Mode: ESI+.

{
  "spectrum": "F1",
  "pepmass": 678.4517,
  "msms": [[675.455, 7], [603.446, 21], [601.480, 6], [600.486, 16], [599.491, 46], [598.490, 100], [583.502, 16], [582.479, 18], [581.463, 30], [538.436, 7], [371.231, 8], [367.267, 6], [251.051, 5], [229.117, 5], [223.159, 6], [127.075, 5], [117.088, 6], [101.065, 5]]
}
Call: Tentative composition C31H68NO12S+. This ion alone may not settle the call. tR 8.2 min.

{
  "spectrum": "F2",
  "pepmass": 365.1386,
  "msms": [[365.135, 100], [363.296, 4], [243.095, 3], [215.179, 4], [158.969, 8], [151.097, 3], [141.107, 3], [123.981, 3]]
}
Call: Tentative composition C20H22NaO5+. This scan alone may not settle the call. tR 9.4 min.

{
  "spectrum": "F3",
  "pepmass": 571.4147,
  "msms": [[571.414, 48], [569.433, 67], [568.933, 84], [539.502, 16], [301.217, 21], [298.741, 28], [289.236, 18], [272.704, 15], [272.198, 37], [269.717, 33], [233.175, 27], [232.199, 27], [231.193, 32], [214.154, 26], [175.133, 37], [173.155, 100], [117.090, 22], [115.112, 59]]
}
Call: Tentative composition C32H59O8+. This scan alone may not settle the call. Confidence 0.71. tR 8.7 min.
Annotated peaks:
- m/z 115.112 C7H15O+
- m/z 117.090 C6H13O2+
- m/z 173.155 C10H21O2+
- m/z 175.133 C9H19O3+
- m/z 231.193 C13H27O3+
- m/z 233.175 C12H25O4+
- m/z 289.236 C16H33O4+
- m/z 301.217 C20H29O2+
- m/z 571.414 C32H59O8+ precursor

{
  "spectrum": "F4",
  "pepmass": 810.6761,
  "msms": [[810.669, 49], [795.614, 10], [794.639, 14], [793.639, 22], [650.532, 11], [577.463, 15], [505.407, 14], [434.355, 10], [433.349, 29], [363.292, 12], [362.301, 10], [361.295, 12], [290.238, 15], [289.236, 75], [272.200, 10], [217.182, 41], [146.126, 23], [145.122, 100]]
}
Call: Tentative composition C44H92NO11+. Confidence 0.58. tR 8.8 min.
Annotated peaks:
- m/z 145.122 C8H17O2+
- m/z 272.200 C18H26NO+
- m/z 289.236 C16H33O4+
- m/z 361.295 C20H41O5+
- m/z 362.301 C23H40NO2+
- m/z 433.349 C24H49O6+
- m/z 505.407 C28H57O7+
- m/z 577.463 C32H65O8+
- m/z 793.639 C44H89O11+
- m/z 810.669 C44H92NO11+ precursor

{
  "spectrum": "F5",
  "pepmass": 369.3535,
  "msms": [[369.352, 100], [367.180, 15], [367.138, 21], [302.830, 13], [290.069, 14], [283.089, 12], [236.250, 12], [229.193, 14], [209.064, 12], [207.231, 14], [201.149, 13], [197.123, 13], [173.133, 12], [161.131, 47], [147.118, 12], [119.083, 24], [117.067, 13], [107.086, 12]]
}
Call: Tentative composition C27H45+. This scan alone may not settle the call. tR 9.7 min.

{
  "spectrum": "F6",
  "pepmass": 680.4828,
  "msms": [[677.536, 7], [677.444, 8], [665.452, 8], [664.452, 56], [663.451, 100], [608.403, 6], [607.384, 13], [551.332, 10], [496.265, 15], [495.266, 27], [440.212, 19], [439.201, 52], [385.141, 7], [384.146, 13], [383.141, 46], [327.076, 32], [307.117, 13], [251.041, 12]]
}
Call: Tentative composition C42H67NO4P+. Confidence 0.84. tR 8.6 min.
Annotated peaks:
- m/z 383.141 C22H24O4P+
- m/z 439.201 C26H32O4P+
- m/z 495.266 C30H40O4P+
- m/z 607.384 C38H56O4P+
- m/z 663.451 C42H64O4P+
- m/z 664.452 C41H63NO4P+

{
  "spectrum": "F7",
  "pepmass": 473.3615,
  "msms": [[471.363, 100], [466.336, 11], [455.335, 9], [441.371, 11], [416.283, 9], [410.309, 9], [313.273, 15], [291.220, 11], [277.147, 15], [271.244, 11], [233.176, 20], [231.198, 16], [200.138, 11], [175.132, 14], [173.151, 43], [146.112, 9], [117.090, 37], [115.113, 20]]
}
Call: Tentative composition C30H49O4+. tR 8.1 min.

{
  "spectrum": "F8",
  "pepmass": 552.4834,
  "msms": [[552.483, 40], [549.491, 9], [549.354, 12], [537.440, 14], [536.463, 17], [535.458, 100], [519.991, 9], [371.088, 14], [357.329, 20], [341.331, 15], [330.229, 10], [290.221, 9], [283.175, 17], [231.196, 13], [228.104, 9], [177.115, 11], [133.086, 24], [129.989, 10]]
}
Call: C30H66NO7+; most likely C30H62O7 as [M+NH4]+. No structure assigned. Likely class: Organooxygen compounds. This scan alone may not settle the call. Confidence 0.89. tR 8.6 min.
Annotated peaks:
- m/z 228.104 C7H18NO7+
- m/z 231.196 C13H27O3+
- m/z 283.175 C12H27O7+
- m/z 535.458 C30H63O7+
- m/z 552.483 C30H66NO7+ precursor
Structure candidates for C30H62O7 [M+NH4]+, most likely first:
- CCCCCCCCCCCCCCCCCCOCCOCCOCCOCCOCCOCCO 39%
- something else 61%

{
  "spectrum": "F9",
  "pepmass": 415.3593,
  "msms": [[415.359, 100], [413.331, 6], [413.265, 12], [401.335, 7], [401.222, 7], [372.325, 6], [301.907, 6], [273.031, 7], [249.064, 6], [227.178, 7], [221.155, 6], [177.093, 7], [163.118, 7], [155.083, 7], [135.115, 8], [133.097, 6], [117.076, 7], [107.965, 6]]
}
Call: Tentative composition C28H47O2+. This scan alone may not settle the call. tR 8.3 min.

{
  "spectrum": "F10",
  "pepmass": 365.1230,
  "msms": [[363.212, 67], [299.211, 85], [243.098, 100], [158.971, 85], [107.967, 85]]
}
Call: Tentative composition C16H22NaO8+. This ion alone may not settle the call. tR 9.5 min.

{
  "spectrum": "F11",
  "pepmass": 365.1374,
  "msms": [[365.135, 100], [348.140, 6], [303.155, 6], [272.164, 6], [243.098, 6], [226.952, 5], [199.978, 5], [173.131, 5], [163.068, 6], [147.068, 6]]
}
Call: The ion is C20H22NaO5+. This ion alone may not settle the call. tR 8.6 min.

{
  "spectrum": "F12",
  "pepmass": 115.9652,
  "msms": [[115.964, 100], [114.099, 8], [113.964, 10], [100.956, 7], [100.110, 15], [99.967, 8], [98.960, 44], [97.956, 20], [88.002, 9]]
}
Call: Reads as inorganic or metal-containing ion. Confidence 0.80. tR 9.9 min.

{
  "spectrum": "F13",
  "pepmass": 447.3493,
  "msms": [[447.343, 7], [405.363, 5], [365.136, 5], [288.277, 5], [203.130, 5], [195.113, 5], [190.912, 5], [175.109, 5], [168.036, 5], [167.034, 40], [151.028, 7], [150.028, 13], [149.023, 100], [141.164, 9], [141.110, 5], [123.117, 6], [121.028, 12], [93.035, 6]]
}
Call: Tentative composition C28H47O4+. This scan alone may not settle the call. Confidence 0.85. tR 9.4 min.
Annotated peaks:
- m/z 93.035 C6H5O+
- m/z 121.028 C7H5O2+
- m/z 123.117 C9H15+
- m/z 141.164 C10H21+
- m/z 149.023 C8H5O3+
- m/z 167.034 C8H7O4+
- m/z 447.343 C28H47O4+ precursor
Structure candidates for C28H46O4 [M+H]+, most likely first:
- bis(2-propylheptyl) benzene-1,2-dicarboxylate, CCCCCC(CCC)COC(=O)c1ccccc1C(=O)OCC(CCC)CCCCC 5%
- Didecyl phthalate, CCCCCCCCCCOC(=O)c1ccccc1C(=O)OCCCCCCCCCC 3%
- bis(8-methylnonan-2-yl) benzene-1,2-dicarboxylate, CC(C)CCCCCC(C)OC(=O)c1ccccc1C(=O)OC(C)CCCCCC(C)C 3%
- something else 89%

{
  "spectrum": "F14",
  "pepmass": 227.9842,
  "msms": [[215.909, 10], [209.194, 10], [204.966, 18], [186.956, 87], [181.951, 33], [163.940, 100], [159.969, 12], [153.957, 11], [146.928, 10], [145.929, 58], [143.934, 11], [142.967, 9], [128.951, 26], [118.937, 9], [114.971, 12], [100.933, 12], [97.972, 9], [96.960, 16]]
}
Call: Reads as inorganic or metal-containing ion. Confidence 0.80. tR 10.0 min.

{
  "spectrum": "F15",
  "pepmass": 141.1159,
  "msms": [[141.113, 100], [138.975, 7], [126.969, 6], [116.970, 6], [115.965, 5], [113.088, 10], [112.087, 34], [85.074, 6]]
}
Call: C6H13N4+; most likely C6H12N4 as [M+H]+. No structure assigned. Confidence 0.86. tR 9.0 min.
Annotated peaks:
- m/z 85.074 C4H9N2+
- m/z 112.087 C5H10N3+
- m/z 141.113 C6H13N4+ precursor
Structure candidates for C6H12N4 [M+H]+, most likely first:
- Methenamine, C1N2CN3CN1CN(C2)C3 10%
- something else 90%

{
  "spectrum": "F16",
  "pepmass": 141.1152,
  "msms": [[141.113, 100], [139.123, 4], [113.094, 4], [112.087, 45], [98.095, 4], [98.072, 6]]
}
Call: Tentatively Methenamine, C1N2CN3CN1CN(C2)C3 (C6H12N4, [M+H]+). Confidence 0.61. tR 9.6 min.
Annotated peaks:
- m/z 98.072 C4H8N3+
- m/z 112.087 C5H10N3+
- m/z 141.113 C6H13N4+ precursor
Structure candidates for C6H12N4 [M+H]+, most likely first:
- Methenamine, C1N2CN3CN1CN(C2)C3 61%
- 1,3,5-triazatricyclo[3.3.1.03,7]nonan-7-amine, NC12CN3CN(CN1C3)C2 7%
- 1,3,5,7-tetrazatricyclo[5.1.1.13,5]decane, C1N2CN1CN1CN(C1)C2 4%
- something else 28%

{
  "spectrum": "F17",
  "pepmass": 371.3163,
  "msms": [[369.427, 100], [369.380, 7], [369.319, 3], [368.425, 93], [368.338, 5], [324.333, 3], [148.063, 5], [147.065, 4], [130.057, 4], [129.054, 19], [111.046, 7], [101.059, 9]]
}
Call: The ion is C22H43O4+. Much of the strong signal is not assigned to this ion. tR 8.4 min.

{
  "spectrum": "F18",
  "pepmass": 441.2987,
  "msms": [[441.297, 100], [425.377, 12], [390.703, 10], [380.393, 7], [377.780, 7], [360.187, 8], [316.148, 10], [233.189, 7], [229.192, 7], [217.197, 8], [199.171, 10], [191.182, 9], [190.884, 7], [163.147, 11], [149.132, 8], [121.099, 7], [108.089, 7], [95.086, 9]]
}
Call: The ion is C26H42NaO4+. This ion alone may not settle the call. tR 8.8 min.

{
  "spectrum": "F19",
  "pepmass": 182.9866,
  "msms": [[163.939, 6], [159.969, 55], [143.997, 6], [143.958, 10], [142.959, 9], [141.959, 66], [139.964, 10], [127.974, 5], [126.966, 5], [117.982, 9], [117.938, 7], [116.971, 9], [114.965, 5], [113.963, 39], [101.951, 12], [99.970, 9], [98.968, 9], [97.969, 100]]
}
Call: Reads as inorganic or metal-containing ion. Confidence 0.80. tR 10.0 min.

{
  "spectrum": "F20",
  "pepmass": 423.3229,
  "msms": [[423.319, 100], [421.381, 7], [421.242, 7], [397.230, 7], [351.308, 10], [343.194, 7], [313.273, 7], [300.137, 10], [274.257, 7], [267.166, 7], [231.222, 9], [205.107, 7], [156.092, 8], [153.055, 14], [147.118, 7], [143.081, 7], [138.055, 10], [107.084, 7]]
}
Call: Tentative composition C27H44NaO2+. This ion alone may not settle the call. tR 8.2 min.

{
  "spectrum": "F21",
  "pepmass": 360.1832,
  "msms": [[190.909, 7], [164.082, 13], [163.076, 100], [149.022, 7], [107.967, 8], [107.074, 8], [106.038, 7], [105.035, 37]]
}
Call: [M+NH4]+ of C20H22O5; probably Di(propylene glycol) dibenzoate, CC(COCC(C)OC(=O)c1ccccc1)OC(=O)c1ccccc1 or a near isomer. Likely class: Benzene and substituted derivatives. Confidence 0.82. tR 9.5 min.
Annotated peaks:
- m/z 149.022 C8H5O3+
- m/z 163.076 C10H11O2+
Structure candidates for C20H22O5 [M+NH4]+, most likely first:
- Di(propylene glycol) dibenzoate, CC(COCC(C)OC(=O)c1ccccc1)OC(=O)c1ccccc1 34%
- 2-(2-benzoyloxypropoxy)propyl benzoate, CC(COC(=O)c1ccccc1)OCC(C)OC(=O)c1ccccc1 14%
- 2-(1-benzoyloxypropan-2-yloxy)propyl benzoate, CC(COC(=O)c1ccccc1)OC(C)COC(=O)c1ccccc1 6%
- 3-(3-benzoyloxypropoxy)propyl benzoate, O=C(OCCCOCCCOC(=O)c1ccccc1)c1ccccc1 4%
- something else 42%

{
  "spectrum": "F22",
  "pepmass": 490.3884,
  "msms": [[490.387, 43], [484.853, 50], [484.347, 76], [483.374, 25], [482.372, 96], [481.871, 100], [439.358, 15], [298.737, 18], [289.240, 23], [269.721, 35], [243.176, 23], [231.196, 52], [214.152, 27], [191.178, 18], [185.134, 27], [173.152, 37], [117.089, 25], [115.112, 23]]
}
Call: Tentative composition C30H52NO4+. This scan alone may not settle the call. Much of the strong signal is not assigned to this ion. tR 8.0 min.

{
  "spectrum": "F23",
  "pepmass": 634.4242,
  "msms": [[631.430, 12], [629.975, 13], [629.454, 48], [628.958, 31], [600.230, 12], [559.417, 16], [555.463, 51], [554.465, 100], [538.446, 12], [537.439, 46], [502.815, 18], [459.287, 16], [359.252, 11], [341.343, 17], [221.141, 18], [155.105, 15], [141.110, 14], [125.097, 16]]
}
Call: Tentative composition C29H64NO11S+. This scan alone may not settle the call. tR 8.2 min.

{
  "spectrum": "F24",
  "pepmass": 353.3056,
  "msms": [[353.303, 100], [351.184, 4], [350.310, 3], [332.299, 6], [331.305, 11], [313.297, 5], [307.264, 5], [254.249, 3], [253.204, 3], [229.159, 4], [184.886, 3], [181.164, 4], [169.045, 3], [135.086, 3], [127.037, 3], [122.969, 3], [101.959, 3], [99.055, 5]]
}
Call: Tentative composition C20H42NaO3+. This ion alone may not settle the call. tR 8.1 min.

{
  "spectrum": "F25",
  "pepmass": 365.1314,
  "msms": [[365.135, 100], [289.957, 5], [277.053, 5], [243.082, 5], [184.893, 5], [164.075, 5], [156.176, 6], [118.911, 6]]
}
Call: Tentative composition C20H22NaO5+. This scan alone may not settle the call. tR 8.8 min.

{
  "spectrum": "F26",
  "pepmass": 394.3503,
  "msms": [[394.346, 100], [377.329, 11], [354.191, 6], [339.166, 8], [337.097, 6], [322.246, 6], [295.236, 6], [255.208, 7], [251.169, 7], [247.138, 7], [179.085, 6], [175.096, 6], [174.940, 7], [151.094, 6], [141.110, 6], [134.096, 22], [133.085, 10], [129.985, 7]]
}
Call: The ion is C28H44N+. This scan alone may not settle the call. tR 9.2 min.

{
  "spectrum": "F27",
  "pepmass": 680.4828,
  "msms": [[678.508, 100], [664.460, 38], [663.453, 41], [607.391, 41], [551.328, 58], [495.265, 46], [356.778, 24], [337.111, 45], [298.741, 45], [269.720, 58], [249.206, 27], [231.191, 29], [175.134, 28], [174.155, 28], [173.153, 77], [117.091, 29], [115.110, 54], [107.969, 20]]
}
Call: Tentative composition C42H67NO4P+. This scan alone may not settle the call. tR 9.5 min.

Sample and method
Sample origin: Homo sapiens
Acquired on: maXis
Preparation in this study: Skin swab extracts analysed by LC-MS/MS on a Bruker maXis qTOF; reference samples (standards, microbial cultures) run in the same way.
Material: skin swab
Study: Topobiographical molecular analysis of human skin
